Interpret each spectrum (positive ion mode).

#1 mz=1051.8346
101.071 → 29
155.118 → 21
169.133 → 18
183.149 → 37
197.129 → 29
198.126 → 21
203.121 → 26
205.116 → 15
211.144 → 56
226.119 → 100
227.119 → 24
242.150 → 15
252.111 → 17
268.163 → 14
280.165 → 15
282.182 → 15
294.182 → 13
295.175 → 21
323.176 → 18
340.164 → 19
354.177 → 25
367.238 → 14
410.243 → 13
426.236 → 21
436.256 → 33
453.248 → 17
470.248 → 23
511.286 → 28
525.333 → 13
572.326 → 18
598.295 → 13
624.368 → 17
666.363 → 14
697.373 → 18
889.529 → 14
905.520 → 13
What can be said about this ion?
Low-mass fragments fit 155.118 C8H15N2O+, 101.071 C4H9N2O+. Formula: undetermined. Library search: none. tR 317 s.

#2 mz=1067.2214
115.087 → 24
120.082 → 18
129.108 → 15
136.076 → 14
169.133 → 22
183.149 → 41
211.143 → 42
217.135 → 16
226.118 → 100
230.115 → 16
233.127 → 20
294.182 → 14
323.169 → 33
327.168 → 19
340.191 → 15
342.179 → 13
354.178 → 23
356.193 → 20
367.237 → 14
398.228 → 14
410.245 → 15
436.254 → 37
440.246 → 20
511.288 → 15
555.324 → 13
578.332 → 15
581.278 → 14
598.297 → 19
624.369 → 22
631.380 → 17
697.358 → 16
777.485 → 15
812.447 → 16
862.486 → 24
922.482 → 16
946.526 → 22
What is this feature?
Low-mass fragments fit 136.076 C8H10NO+, 115.087 C5H11N2O+. Formula: undetermined. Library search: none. tR 321 s.

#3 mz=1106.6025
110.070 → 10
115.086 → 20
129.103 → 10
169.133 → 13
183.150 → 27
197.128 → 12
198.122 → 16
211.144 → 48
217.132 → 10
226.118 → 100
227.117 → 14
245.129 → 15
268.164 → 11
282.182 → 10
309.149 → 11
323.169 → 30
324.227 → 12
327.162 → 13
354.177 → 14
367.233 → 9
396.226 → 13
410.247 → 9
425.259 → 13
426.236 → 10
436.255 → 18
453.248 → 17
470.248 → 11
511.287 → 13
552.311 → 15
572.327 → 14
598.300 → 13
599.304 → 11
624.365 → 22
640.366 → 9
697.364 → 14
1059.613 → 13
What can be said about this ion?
Low-mass fragments fit 129.103 C6H13N2O+, 115.086 C5H11N2O+. Formula: undetermined. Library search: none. tR 302 s.

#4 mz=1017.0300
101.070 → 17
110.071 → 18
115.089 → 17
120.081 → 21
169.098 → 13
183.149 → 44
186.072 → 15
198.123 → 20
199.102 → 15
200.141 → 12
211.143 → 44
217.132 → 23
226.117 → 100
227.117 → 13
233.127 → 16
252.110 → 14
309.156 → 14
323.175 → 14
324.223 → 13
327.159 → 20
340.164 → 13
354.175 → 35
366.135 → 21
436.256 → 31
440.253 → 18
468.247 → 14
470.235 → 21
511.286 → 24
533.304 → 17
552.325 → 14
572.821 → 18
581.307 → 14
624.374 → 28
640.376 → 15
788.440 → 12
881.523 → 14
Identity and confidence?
Low-mass fragments fit 120.081 C8H10N+, 110.071 C5H8N3+, 101.070 C4H9N2O+. Possible markers: 120.081 (phenylalanine immonium), 110.071 (histidine immonium). Formula: undetermined. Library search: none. tR 298 s.

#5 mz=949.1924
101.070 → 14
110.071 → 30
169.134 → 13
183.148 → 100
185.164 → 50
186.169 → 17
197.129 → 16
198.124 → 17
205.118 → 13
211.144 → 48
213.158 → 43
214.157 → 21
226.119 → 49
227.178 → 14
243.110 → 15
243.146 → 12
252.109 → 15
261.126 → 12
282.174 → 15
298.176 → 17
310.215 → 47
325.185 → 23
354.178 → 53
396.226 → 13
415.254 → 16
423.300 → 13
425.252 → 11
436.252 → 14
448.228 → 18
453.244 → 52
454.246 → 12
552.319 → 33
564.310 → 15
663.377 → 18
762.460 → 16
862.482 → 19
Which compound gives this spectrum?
Low-mass fragments fit 169.134 C9H17N2O+, 101.070 C4H9N2O+. Formula: undetermined. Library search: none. tR 278 s.

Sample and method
Source: Homo sapiens
Instrument: maXis
Clinical group: healthy
Method: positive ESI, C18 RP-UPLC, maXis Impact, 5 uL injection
Material: breast milk
Extract: methanol-water (4:1)
Keywords: breast milk, GNPS, SEED CMI
